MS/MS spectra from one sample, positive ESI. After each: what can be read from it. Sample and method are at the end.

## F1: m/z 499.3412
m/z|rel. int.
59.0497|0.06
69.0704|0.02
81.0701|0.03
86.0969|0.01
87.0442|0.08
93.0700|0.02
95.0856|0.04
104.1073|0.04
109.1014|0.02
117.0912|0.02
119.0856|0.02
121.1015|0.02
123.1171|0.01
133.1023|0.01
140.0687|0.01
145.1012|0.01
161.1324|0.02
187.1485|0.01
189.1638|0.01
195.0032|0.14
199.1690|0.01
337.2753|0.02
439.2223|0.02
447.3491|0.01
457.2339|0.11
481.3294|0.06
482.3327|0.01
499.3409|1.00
Precursor loses H2O to 481.3294. Fragments with one fitting formula: 161.1324 C12H17+, 145.1012 C11H13+, 123.1171 C9H15+, 121.1015 C9H13+, 119.0856 C9H11+, 109.1014 C8H13+, 104.1073 C5H14NO+, 95.0856 C7H11+, 93.0700 C7H9+, 87.0442 C4H7O2+, 86.0969 C5H12N+, 81.0701 C6H9+, 69.0704 C5H9+, 59.0497 C3H7O+. Formula: undetermined. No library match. Retention 303 s.

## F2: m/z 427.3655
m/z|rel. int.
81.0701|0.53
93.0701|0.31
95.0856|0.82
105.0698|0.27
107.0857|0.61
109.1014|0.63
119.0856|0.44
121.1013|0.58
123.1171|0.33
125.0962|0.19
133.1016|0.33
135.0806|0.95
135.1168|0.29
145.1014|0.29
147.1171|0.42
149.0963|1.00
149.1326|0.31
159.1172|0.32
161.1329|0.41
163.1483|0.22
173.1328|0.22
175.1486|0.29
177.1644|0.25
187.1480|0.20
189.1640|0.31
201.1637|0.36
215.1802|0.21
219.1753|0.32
Tentative formulas, best first: C23H47N4O3+ (100% of fragment height). The first would be C23H46N4O3 as [M+H]+. Under C23H47N4O3+: fragment formulas: 219.1753 C15H23O+, 215.1802 C16H23+, 201.1637 C15H21+, 189.1640 C14H21+, 187.1480 C14H19+, 177.1644 C13H21+, 175.1486 C13H19+, 173.1328 C13H17+, 163.1483 C12H19+, 161.1329 C12H17+, 159.1172 C12H15+, 149.1326 C11H17+, 149.0963 C10H13O+, 147.1171 C11H15+, 145.1014 C11H13+, 135.1168 C10H15+, 135.0806 C9H11O+, 133.1016 C10H13+, 125.0962 C8H13O+, 123.1171 C9H15+, 121.1013 C9H13+, 119.0856 C9H11+, 109.1014 C8H13+, 107.0857 C8H11+, 105.0698 C8H9+, 95.0856 C7H11+, 93.0701 C7H9+, 81.0701 C6H9+. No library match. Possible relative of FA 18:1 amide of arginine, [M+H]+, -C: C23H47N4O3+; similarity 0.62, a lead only. Retention 304 s.

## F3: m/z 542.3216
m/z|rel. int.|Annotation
81.0701|0.02|
86.0966|0.17|C5H12N+
104.1071|1.00|C5H14NO+
105.1104|0.05|
146.9819|0.15|C2H5NaO4P+
337.2735|0.03|
483.2487|0.25|C23H41NaO7P+ loss of C3H9N
484.2522|0.06|
542.3219|0.07|C26H50NNaO7P+ precursor
C26H50NNaO7P+; most likely C26H50NO7P as [M+Na]+. No structure assigned. Class: Glycerophospholipids. (p = 0.97). Retention 304 s.

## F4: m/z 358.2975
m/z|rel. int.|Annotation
67.0546|0.12|C5H7+
69.0705|0.25|C5H9+
81.0701|0.68|C6H9+
83.0858|0.30|C6H11+
93.0700|0.42|C7H9+
95.0855|0.71|C7H11+
97.1016|0.12|C7H13+
105.0701|0.16|C8H9+
107.0857|0.28|C8H11+
109.1013|0.52|C8H13+
119.0856|0.31|C9H11+
121.1012|0.33|C9H13+
123.1168|0.13|C9H15+
133.1013|0.27|C10H13+
135.0806|0.91|C9H11O+
135.1167|0.34|C10H15+
147.1171|0.28|C11H15+
149.0963|1.00|C10H13O+
149.1327|0.37|C11H17+
161.1324|0.45|C12H17+ loss of C8H23NO4
173.1325|0.13|C13H17+ loss of C7H23NO4
175.1117|0.17|C12H15O+ loss of C8H25NO3
175.1487|0.12|C13H19+ loss of C7H21NO4
177.0914|0.17|C11H13O2+ loss of C9H27NO2
189.1272|0.32|C13H17O+ loss of C7H23NO3
203.1431|0.15|
221.1546|0.15|
275.1999|0.12|
C20H40NO4+; most likely C20H36O4 as [M+NH4]+. No structure assigned. A better scan would help confirm this. (p = 0.79). Retention 305 s.

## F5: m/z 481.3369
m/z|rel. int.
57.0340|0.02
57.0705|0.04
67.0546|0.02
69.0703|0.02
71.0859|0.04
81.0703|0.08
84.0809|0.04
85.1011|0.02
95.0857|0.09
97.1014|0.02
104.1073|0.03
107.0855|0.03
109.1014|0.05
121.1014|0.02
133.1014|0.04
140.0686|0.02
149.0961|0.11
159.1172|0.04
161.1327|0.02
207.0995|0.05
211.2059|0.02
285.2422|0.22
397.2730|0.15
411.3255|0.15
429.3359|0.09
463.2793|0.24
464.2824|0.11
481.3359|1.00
Fragments with one fitting formula: 161.1327 C12H17+, 159.1172 C12H15+, 133.1014 C10H13+, 121.1014 C9H13+, 109.1014 C8H13+, 107.0855 C8H11+, 104.1073 C5H14NO+, 97.1014 C7H13+, 95.0857 C7H11+, 85.1011 C6H13+, 84.0809 C5H10N+, 81.0703 C6H9+, 71.0859 C5H11+, 69.0703 C5H9+, 67.0546 C5H7+, 57.0705 C4H9+, 57.0340 C3H5O+. Formula: undetermined. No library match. Retention 306 s.

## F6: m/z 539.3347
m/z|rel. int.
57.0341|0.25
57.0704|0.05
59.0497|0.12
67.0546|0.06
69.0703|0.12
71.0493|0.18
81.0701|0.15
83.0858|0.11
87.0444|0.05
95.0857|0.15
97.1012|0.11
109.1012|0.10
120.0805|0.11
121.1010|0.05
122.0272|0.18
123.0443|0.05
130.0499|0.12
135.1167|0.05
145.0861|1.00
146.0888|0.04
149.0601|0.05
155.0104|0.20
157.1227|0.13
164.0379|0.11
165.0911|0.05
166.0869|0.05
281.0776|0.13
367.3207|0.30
Fragments with one fitting formula: 157.1227 C9H17O2+, 130.0499 C5H8NO3+, 123.0443 C7H7O2+, 121.1010 C9H13+, 109.1012 C8H13+, 97.1012 C7H13+, 95.0857 C7H11+, 83.0858 C6H11+, 81.0701 C6H9+, 71.0493 C4H7O+, 69.0703 C5H9+, 67.0546 C5H7+, 59.0497 C3H7O+, 57.0341 C3H5O+. Formula: undetermined. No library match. Retention 307 s.

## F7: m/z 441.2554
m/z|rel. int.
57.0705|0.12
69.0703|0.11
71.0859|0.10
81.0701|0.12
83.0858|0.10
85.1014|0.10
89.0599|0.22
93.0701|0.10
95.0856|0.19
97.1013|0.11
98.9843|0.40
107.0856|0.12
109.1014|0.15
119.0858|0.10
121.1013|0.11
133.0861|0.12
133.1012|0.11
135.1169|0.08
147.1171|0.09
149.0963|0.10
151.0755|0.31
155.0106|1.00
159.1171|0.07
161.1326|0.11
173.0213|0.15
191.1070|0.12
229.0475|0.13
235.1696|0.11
Fragments with one fitting formula: 161.1326 C12H17+, 159.1171 C12H15+, 147.1171 C11H15+, 135.1169 C10H15+, 133.1012 C10H13+, 121.1013 C9H13+, 119.0858 C9H11+, 109.1014 C8H13+, 107.0856 C8H11+, 97.1013 C7H13+, 95.0856 C7H11+, 93.0701 C7H9+, 89.0599 C4H9O2+, 85.1014 C6H13+, 83.0858 C6H11+, 81.0701 C6H9+, 71.0859 C5H11+, 69.0703 C5H9+, 57.0705 C4H9+. Formula: undetermined. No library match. Retention 307 s.

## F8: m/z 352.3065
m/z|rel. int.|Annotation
57.0704|0.34|C4H9+
67.0546|0.03|
69.0703|0.04|
71.0859|0.48|C5H11+
81.0701|0.10|C6H9+
83.0856|0.08|C6H11+
85.1014|0.50|C6H13+
89.0598|1.00|
90.0631|0.08|
93.0700|0.08|C7H9+
95.0856|0.12|C7H11+
97.1014|0.03|
99.1168|0.03|
107.0704|0.09|C4H11O3+
107.0858|0.07|C8H11+
109.1013|0.07|C8H13+
119.0856|0.06|C9H11+
121.1012|0.08|C9H13+
123.0805|0.06|C8H11O+
123.1171|0.03|
133.0860|0.41|
135.1167|0.06|C10H15+
151.0965|0.07|C6H15O4+
177.1120|0.14|
195.1227|0.50|C8H19O5+ loss of C10H23N
230.1401|0.10|
335.2791|0.52|C18H39O5+ loss of NH3
336.2829|0.13|
[M+NH4]+ of C18H38O5; a weak lead is 2-[2-[2-(2-decoxyethoxy)ethoxy]ethoxy]ethanol, CCCCCCCCCCOCCOCCOCCOCCO or something close to it. Class: Organooxygen compounds. (p = 0.58). Retention 307 s.
Possible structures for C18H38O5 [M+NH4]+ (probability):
2-[2-[2-(2-decoxyethoxy)ethoxy]ethoxy]ethanol, CCCCCCCCCCOCCOCCOCCOCCO, p=0.58
2-[2-[2-[2-(8-methylnonoxy)ethoxy]ethoxy]ethoxy]ethanol, CC(C)CCCCCCCOCCOCCOCCOCCO, p=0.07
other, p=0.35

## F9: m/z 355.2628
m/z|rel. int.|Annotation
67.0547|0.21|C5H7+
69.0703|0.10|C5H9+
71.0860|0.11|C5H11+
73.0288|0.26|C3H5O2+
74.0602|0.09|
81.0701|0.44|C6H9+
83.0858|0.21|C6H11+
89.0599|0.35|
93.0700|0.27|C7H9+
95.0858|0.35|C7H11+
103.0754|0.24|C5H11O2+
105.0698|0.13|C8H9+
107.0858|0.34|C8H11+
109.1015|0.35|C8H13+
119.0859|0.24|C9H11+
121.1013|0.31|C9H13+
123.1173|0.10|C9H15+
133.0854|0.10|
135.1171|0.11|C10H15+
145.1013|0.24|C11H13+
147.1171|0.28|C11H15+
159.1176|0.22|C12H15+ loss of C12H20O2
193.1226|1.00|C12H17O2+ loss of C12H18
194.1259|0.13|
291.1968|0.09|
308.8985|0.13|
315.1930|0.63|
355.2612|0.80|C24H35O2+ precursor
Tentative composition C24H35O2+. (p = 0.70). Retention 308 s.

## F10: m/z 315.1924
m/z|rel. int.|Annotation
57.0704|0.03|
67.0546|0.05|C5H7+
69.0704|0.03|
71.0859|0.03|
81.0702|0.05|C6H9+
83.0857|0.03|
93.0699|0.02|
95.0857|0.06|C7H11+
97.1012|0.03|
105.0337|0.15|C7H5O+
109.1012|0.05|C8H13+
121.1010|0.04|C9H13+ loss of C9H15NaO3
123.1169|0.03|
135.1169|0.04|
149.0599|1.00|C9H9O2+ loss of C9H19NaO
150.0632|0.09|
278.2190|0.03|
279.2313|0.06|
315.1934|0.40|C18H28NaO3+ precursor
Tentative composition C18H28NaO3+. This ion alone may not settle the call. (p = 0.88). Retention 309 s.

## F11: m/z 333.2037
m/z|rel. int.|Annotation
57.0705|0.06|C4H9+
58.0658|0.11|
67.0546|0.09|C5H7+
68.0579|0.03|
69.0703|0.08|C5H9+
81.0701|0.24|C6H9+
83.0858|0.07|C6H11+
91.0544|0.40|C7H7+
95.0857|0.19|C7H11+
96.0888|0.03|
97.1015|0.03|
105.0338|0.11|C7H5O+
107.0856|0.06|C8H11+
109.1014|0.14|C8H13+
119.0858|0.03|
121.1013|0.08|C9H13+
123.0442|0.65|C7H7O2+
123.1174|0.04|C9H15+
124.0475|0.05|
135.1168|0.06|C10H15+ loss of C8H15NaO4
149.0599|1.00|C9H9O2+ loss of C9H21NaO2
150.0635|0.16|
163.0754|0.05|C10H11O2+ loss of C8H19NaO2
240.2691|0.18|
241.2719|0.06|
279.2307|0.16|
280.2352|0.03|
333.2034|0.66|C18H30NaO4+ precursor
Tentative composition C18H30NaO4+. (p = 0.58). Retention 309 s.

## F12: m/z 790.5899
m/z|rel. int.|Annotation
57.0340|0.08|C3H5O+
59.0497|1.00|C3H7O+
60.0529|0.03|
101.0962|0.02|
115.0754|0.06|C6H11O2+
117.0911|0.34|C6H13O2+
175.1331|0.11|C9H19O3+
233.1752|0.04|C12H25O4+
447.3471|0.03|
Likely CC(O)COC(C)COC(C)COC(C)COC(C)COC(C)COC(C)COC(C)COC(C)COC(C)COC(C)COC(C)COC(C)CO (C39H80O14, [M+NH4]+). Class: Organooxygen compounds. (p = 0.77). Retention 309 s.
Possible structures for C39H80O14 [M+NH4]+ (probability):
CC(O)COC(C)COC(C)COC(C)COC(C)COC(C)COC(C)COC(C)COC(C)COC(C)COC(C)COC(C)COC(C)CO, p=0.77
other, p=0.23

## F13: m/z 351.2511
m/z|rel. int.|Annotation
57.0705|0.01|
67.0547|0.01|
69.0703|0.01|
71.0860|0.01|
81.0701|0.01|C6H9+
83.0859|0.01|
85.1014|0.01|
89.0599|0.01|
95.0857|0.01|C7H11+
109.1013|0.01|
111.0440|0.01|
123.0442|0.21|C7H7O2+
124.0475|0.02|
133.0862|0.01|
137.0600|0.01|
149.0600|0.01|
163.0759|0.01|
195.1227|0.01|
305.2466|0.01|C18H34NaO2+ loss of CH2O2
333.2425|0.11|
334.2461|0.03|
351.2512|1.00|C19H36NaO4+ precursor
Tentative composition C19H36NaO4+. This ion alone may not settle the call. (p = 0.83). Retention 310 s.

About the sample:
Sample origin: Mus musculus
Instrument: QExactive
Material: feces
Time: 2 weeks
Strain: DBA/2J
Dataset: Mouse Paroxetine administration
